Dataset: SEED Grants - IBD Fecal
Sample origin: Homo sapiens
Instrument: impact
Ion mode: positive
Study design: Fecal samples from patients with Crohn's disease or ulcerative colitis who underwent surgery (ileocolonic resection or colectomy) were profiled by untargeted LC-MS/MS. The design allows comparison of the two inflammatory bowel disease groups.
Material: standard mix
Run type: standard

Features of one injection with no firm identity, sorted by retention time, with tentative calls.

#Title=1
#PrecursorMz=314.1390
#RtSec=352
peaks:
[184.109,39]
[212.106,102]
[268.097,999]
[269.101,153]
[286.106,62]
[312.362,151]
[M+H]+ of C18H19NO4, probably Coumarin 314, CCOC(=O)c1cc2cc3c4c(c2oc1=O)CCCN4CCC3. Class: Coumarins and derivatives.
Candidates for C18H19NO4 [M+H]+, with the chance of each: Coumarin 314, CCOC(=O)c1cc2cc3c4c(c2oc1=O)CCCN4CCC3 (90%) | other (10%)

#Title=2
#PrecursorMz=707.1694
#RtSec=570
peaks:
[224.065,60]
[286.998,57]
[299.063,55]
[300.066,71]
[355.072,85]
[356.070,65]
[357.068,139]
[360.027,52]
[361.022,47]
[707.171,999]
Likely siloxane background ion.

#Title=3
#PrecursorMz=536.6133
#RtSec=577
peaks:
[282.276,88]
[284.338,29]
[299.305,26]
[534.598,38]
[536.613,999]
Tentative composition C37H78N+.
